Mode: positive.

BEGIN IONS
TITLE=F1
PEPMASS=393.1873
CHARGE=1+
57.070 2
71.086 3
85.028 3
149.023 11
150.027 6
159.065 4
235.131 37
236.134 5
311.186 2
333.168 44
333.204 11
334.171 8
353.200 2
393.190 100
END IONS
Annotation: By mass alone: 159.065 C7H11O4+, 85.028 C4H5O2+, 71.086 C5H11+, 57.070 C4H9+. No confident formula. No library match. RT = 6.2 min

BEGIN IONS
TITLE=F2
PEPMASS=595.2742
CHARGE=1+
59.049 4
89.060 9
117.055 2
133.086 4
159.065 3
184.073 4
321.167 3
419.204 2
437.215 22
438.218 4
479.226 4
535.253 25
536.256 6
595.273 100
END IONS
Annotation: Precursor loses C2H4O2 to 535.253. By mass alone: 159.065 C7H11O4+, 133.086 C6H13O3+, 117.055 C5H9O3+, 89.060 C4H9O2+, 59.049 C3H7O+. Commonly read as 133.086 (polyethylene glycol unit), 89.060 (polyethylene glycol unit), though other structures fit. No confident formula. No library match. RT = 6.3 min

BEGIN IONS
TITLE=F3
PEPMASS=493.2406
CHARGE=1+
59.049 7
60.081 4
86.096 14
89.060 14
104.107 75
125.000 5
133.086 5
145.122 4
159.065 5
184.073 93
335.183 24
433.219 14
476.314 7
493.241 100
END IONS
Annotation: Precursor loses C2H4O2 to 433.219. By mass alone: 159.065 C7H11O4+, 104.107 C5H14NO+, 89.060 C4H9O2+, 86.096 C5H12N+, 59.049 C3H7O+. Commonly read as 104.107 (choline), 89.060 (polyethylene glycol unit), though other structures fit. No confident formula. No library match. RT = 6.3 min

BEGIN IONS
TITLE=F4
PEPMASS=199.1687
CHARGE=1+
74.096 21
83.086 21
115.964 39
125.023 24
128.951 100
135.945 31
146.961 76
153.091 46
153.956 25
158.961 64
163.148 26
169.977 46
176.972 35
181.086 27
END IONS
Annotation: Precursor loses 2 H2O to 163.148. By mass alone: 83.086 C6H11+. No confident formula. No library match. RT = 6.4 min

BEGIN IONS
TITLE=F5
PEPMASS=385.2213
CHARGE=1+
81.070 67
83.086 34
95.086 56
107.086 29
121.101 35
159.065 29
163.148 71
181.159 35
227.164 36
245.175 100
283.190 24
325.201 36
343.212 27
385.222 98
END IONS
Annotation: Ion formula probably C20H33O7+. RT = 6.5 min.
Annotated peaks: 81.070 C6H9+ | 83.086 C6H11+ | 95.086 C7H11+ | 107.086 C8H11+ | 121.101 C9H13+ | 159.065 C7H11O4+ | 163.148 C12H19+ | 181.159 C12H21O+ | 227.164 C13H23O3+ loss of C7H10O4 | 245.175 C13H25O4+ loss of C7H8O3 | 283.190 C16H27O4+ loss of C4H6O3 | 325.201 C18H29O5+ loss of C2H4O2 | 343.212 C18H31O6+ loss of C2H2O | 385.222 C20H33O7+ (precursor)

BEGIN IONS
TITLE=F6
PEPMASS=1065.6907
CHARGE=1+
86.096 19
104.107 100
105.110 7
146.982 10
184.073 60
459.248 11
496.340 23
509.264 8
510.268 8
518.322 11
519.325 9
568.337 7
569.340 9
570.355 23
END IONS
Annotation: Ion formula probably C52H104N2NaO14P2+. Another ion of the same compound would help confirm this. RT = 6.6 min.
Annotated peaks: 86.096 C5H12N+ | 104.107 C5H14NO+ | 146.982 C2H5NaO4P+ | 518.322 C24H50NNaO7P+

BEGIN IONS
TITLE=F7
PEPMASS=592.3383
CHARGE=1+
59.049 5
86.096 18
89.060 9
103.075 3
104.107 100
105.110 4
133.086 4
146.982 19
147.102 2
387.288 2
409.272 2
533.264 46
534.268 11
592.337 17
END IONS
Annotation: Tentatively the lipid LPC 22:5 (C30H52NO7P, [M+Na]+). RT = 6.6 min.
Annotated peaks: 59.049 C3H7O+ | 86.096 C5H12N+ | 104.107 C5H14NO+ | 146.982 C2H5NaO4P+ | 533.264 C27H43NaO7P+ loss of C3H9N | 592.337 C30H52NNaO7P+ (precursor)

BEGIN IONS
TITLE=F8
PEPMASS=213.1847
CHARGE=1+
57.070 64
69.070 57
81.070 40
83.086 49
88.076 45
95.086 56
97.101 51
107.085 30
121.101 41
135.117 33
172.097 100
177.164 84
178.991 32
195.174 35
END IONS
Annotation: The ion is C13H25O2+. RT = 6.7 min.
Annotated peaks: 57.070 C4H9+ loss of C9H16O2 | 69.070 C5H9+ loss of C8H16O2 | 81.070 C6H9+ loss of C7H16O2 | 83.086 C6H11+ loss of C7H14O2 | 95.086 C7H11+ loss of C6H14O2 | 97.101 C7H13+ loss of C6H12O2 | 107.085 C8H11+ loss of C5H14O2 | 135.117 C10H15+ loss of C3H10O2 | 177.164 C13H21+ loss of 2 H2O | 195.174 C13H23O+ loss of H2O

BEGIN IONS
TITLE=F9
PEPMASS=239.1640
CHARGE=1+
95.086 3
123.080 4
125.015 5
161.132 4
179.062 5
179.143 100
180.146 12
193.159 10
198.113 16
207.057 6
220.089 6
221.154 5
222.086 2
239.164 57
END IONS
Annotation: [M+H]+ of C14H22O3; a weak lead is 3,4-Dimethyl-5-pentyl-2-furanpropanoic acid, CCCCCc1oc(CCC(=O)O)c(C)c1C or something close to it. RT = 6.7 min.
Annotated peaks: 123.080 C8H11O+ loss of C6H12O2 | 179.143 C12H19O+ loss of C2H4O2 | 193.159 C13H21O+ loss of CH2O2 | 221.154 C14H21O2+ loss of H2O | 239.164 C14H23O3+ (precursor)
Structure candidates for C14H22O3 [M+H]+, most likely first: 3,4-Dimethyl-5-pentyl-2-furanpropanoic acid, CCCCCc1oc(CCC(=O)O)c(C)c1C (42%) | not listed (58%)

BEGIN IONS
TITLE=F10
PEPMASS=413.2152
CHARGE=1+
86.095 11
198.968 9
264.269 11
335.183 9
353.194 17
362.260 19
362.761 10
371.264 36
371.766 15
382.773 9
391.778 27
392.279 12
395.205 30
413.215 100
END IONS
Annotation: Precursor loses H2O to 395.205, C2H4O2 to 353.194. No confident formula. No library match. RT = 6.8 min

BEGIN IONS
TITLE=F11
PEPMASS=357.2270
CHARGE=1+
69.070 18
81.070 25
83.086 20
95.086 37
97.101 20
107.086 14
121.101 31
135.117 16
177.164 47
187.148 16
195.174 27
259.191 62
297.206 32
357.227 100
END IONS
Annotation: Ion formula probably C19H33O6+. RT = 6.8 min.
Annotated peaks: 69.070 C5H9+ | 81.070 C6H9+ | 83.086 C6H11+ | 95.086 C7H11+ | 97.101 C7H13+ | 107.086 C8H11+ | 121.101 C9H13+ | 135.117 C10H15+ | 177.164 C13H21+ loss of C6H12O6 | 187.148 C14H19+ loss of C5H14O6 | 195.174 C13H23O+ loss of C6H10O5 | 259.191 C14H27O4+ loss of C5H6O2 | 297.206 C17H29O4+ loss of C2H4O2 | 357.227 C19H33O6+ (precursor)

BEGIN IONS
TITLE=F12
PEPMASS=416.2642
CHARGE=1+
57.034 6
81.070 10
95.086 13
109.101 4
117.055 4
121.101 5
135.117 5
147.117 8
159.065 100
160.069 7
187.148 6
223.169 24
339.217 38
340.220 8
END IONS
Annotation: Ion formula probably C21H38NO7+. RT = 6.9 min.
Annotated peaks: 57.034 C3H5O+ | 81.070 C6H9+ | 95.086 C7H11+ | 109.101 C8H13+ | 117.055 C5H9O3+ | 121.101 C9H13+ | 135.117 C10H15+ | 147.117 C11H15+ | 159.065 C7H11O4+ | 187.148 C14H19+ | 223.169 C14H23O2+ loss of C7H15NO5 | 339.217 C19H31O5+ loss of C2H7NO2

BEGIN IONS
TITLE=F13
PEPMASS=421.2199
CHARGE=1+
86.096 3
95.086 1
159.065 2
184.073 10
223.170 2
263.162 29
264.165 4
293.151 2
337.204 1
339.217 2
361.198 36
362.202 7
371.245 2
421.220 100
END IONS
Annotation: Ion formula probably C21H34NaO7+. RT = 6.9 min.
Annotated peaks: 159.065 C7H11O4+ | 184.073 C9H12O4+• | 223.170 C14H23O2+ loss of C7H11NaO5 | 263.162 C14H24NaO3+ loss of C7H10O4 | 339.217 C19H31O5+ loss of C2H3NaO2 | 361.198 C19H30NaO5+ loss of C2H4O2 | 421.220 C21H34NaO7+ (precursor)

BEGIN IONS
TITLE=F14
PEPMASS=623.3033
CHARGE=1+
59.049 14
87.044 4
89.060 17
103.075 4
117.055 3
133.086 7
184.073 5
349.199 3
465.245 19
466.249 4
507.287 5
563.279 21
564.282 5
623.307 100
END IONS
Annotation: By mass alone: 133.086 C6H13O3+, 117.055 C5H9O3+, 103.075 C5H11O2+, 89.060 C4H9O2+, 87.044 C4H7O2+, 59.049 C3H7O+. Commonly read as 133.086 (polyethylene glycol unit), 89.060 (polyethylene glycol unit), though other structures fit. No confident formula. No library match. RT = 6.9 min

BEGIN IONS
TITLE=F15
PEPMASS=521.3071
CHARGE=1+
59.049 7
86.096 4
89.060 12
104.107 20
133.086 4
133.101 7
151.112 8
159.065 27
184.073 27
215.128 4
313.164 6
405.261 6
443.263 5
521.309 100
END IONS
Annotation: By mass alone: 159.065 C7H11O4+, 151.112 C10H15O+, 133.101 C10H13+, 133.086 C6H13O3+, 104.107 C5H14NO+, 89.060 C4H9O2+, 86.096 C5H12N+, 59.049 C3H7O+. Commonly read as 104.107 (choline), 89.060 (polyethylene glycol unit), though other structures fit. No confident formula. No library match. RT = 7.0 min

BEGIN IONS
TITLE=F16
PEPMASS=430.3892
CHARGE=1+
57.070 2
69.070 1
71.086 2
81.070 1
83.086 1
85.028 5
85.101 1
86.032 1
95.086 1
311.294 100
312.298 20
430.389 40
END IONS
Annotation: Ion formula probably C25H52NO4+. RT = 7.0 min.
Annotated peaks: 85.028 C4H5O2+ | 311.294 C20H39O2+ loss of C5H13NO2 | 430.389 C25H52NO4+ (precursor)
Structure candidates for C25H52NO4 [M]+, most likely first: bis(2-hydroxyethyl)-methyl-(2-octadecanoyloxyethyl)azanium, CCCCCCCCCCCCCCCCCC(=O)OCC[N+](C)(CCO)CCO (45%) | not listed (55%)

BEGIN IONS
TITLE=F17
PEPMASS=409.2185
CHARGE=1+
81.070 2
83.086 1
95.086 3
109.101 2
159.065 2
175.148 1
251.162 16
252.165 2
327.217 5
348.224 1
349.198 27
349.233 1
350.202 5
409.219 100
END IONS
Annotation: Ion formula probably C20H34NaO7+. RT = 7.1 min.
Annotated peaks: 81.070 C6H9+ | 83.086 C6H11+ | 95.086 C7H11+ | 109.101 C8H13+ | 159.065 C7H11O4+ | 175.148 C13H19+ | 251.162 C13H24NaO3+ loss of C7H10O4 | 327.217 C18H31O5+ loss of C2H3NaO2 | 349.198 C18H30NaO5+ loss of C2H4O2 | 409.219 C20H34NaO7+ (precursor)

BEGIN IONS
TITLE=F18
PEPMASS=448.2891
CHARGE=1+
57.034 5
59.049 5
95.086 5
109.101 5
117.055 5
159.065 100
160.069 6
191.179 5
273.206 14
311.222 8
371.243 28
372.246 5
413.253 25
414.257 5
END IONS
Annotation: Precursor loses H2O + NH3 to 413.253. By mass alone: 159.065 C7H11O4+, 95.086 C7H11+, 59.049 C3H7O+. Tentative formulas, best first: C22H42NO8+ (88% of fragment height). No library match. RT = 7.1 min

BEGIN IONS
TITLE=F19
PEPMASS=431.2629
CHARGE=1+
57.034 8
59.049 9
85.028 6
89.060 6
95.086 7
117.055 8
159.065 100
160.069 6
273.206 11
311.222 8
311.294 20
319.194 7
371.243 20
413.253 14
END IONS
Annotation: Precursor loses H2O to 413.253, C2H4O2 to 371.243. Tentative formulas, best first: C22H39O8+ (81% of fragment height). The first would be C22H38O8 as [M+H]+. Under C22H39O8+: peaks explained: 413.253 C22H37O7+, 371.243 C20H35O6+, 311.222 C18H31O4+, 273.206 C15H29O4+, 159.065 C7H11O4+, 117.055 C5H9O3+, 95.086 C7H11+, 89.060 C4H9O2+, 85.028 C4H5O2+, 59.049 C3H7O+, 57.034 C3H5O+. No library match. RT = 7.1 min

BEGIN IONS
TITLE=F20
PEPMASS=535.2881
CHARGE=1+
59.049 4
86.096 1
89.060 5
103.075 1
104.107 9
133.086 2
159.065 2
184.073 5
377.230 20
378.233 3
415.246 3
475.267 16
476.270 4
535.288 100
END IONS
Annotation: Ion formula probably C27H44NaO9+. RT = 7.1 min.
Annotated peaks: 59.049 C3H7O+ | 89.060 C4H9O2+ | 103.075 C5H11O2+ | 133.086 C6H13O3+ | 159.065 C7H11O4+ | 184.073 C9H12O4+• | 377.230 C20H34NaO5+ loss of C7H10O4 | 415.246 C23H36NaO5+ loss of C4H8O4 | 475.267 C25H40NaO7+ loss of C2H4O2 | 535.288 C27H44NaO9+ (precursor)

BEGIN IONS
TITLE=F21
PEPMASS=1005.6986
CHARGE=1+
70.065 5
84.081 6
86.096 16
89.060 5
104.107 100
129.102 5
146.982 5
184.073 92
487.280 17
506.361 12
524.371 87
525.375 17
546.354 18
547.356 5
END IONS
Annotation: By mass alone: 104.107 C5H14NO+, 89.060 C4H9O2+, 86.096 C5H12N+, 84.081 C5H10N+. Commonly read as 104.107 (choline), though other structures fit. No confident formula. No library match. RT = 7.2 min

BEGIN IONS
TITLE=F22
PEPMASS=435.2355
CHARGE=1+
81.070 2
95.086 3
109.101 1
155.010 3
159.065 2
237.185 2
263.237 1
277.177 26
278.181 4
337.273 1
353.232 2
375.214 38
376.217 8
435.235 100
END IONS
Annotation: Precursor loses C2H4O2 to 375.214. By mass alone: 159.065 C7H11O4+, 95.086 C7H11+. Tentative formulas, best first: C22H36NaO7+ (80% of fragment height). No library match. RT = 7.2 min

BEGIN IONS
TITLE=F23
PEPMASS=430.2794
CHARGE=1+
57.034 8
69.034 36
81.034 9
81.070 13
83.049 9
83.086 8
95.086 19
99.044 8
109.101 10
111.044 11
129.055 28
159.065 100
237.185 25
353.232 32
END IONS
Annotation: Ion formula probably C22H40NO7+. RT = 7.3 min.
Annotated peaks: 57.034 C3H5O+ | 69.034 C4H5O+ | 81.034 C5H5O+ | 81.070 C6H9+ | 83.049 C5H7O+ | 83.086 C6H11+ | 95.086 C7H11+ | 99.044 C5H7O2+ | 109.101 C8H13+ | 111.044 C6H7O2+ | 129.055 C6H9O3+ | 159.065 C7H11O4+ | 237.185 C15H25O2+ loss of C7H15NO5 | 353.232 C20H33O5+ loss of C2H7NO2

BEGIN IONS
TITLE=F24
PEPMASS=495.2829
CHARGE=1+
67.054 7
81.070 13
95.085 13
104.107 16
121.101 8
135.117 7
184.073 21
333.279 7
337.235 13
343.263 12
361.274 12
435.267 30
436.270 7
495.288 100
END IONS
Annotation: By mass alone: 135.117 C10H15+, 121.101 C9H13+, 104.107 C5H14NO+, 95.085 C7H11+, 81.070 C6H9+, 67.054 C5H7+. Commonly read as 104.107 (choline), though other structures fit. No confident formula. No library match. RT = 7.3 min

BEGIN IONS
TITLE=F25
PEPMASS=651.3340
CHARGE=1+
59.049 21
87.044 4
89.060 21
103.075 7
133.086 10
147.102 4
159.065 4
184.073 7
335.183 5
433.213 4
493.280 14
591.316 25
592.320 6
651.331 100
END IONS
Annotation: By mass alone: 147.102 C7H15O3+, 133.086 C6H13O3+, 103.075 C5H11O2+, 89.060 C4H9O2+, 87.044 C4H7O2+, 59.049 C3H7O+. Commonly read as 133.086 (polyethylene glycol unit), 89.060 (polyethylene glycol unit), though other structures fit. No confident formula. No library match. RT = 7.3 min

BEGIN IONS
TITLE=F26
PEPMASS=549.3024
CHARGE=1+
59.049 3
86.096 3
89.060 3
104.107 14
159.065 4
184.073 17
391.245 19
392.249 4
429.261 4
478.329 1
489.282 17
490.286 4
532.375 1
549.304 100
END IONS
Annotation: Precursor loses C2H4O2 to 489.282. By mass alone: 104.107 C5H14NO+, 89.060 C4H9O2+, 86.096 C5H12N+, 59.049 C3H7O+. Commonly read as 104.107 (choline), 89.060 (polyethylene glycol unit), though other structures fit. No confident formula. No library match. RT = 7.4 min

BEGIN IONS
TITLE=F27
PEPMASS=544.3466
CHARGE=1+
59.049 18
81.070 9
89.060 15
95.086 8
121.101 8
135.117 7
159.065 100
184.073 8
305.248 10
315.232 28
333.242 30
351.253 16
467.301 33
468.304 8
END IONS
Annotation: By mass alone: 159.065 C7H11O4+, 135.117 C10H15+, 121.101 C9H13+, 95.086 C7H11+, 89.060 C4H9O2+, 81.070 C6H9+, 59.049 C3H7O+. Commonly read as 89.060 (polyethylene glycol unit), though other structures fit. No confident formula. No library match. RT = 7.4 min

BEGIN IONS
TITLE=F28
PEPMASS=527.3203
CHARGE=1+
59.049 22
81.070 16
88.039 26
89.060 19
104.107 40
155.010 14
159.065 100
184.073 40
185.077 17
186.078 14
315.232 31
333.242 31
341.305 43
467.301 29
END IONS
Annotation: By mass alone: 159.065 C7H11O4+, 104.107 C5H14NO+, 89.060 C4H9O2+, 88.039 C3H6NO2+, 81.070 C6H9+, 59.049 C3H7O+. Commonly read as 104.107 (choline), 89.060 (polyethylene glycol unit), though other structures fit. No confident formula. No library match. RT = 7.4 min

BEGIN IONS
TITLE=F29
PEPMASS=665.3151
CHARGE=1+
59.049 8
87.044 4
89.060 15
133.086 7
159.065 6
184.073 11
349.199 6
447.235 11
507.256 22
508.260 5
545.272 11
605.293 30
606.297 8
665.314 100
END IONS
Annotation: Precursor loses C2H4O2 to 605.293. By mass alone: 159.065 C7H11O4+, 133.086 C6H13O3+, 89.060 C4H9O2+, 87.044 C4H7O2+, 59.049 C3H7O+. Commonly read as 133.086 (polyethylene glycol unit), 89.060 (polyethylene glycol unit), though other structures fit. No confident formula. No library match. RT = 7.4 min

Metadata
Sample origin: Baboon
Acquired on: Q Exactive
Study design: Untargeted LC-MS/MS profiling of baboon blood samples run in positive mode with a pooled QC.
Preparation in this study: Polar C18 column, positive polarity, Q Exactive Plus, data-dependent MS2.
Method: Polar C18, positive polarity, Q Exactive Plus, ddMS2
Material: blood
Project: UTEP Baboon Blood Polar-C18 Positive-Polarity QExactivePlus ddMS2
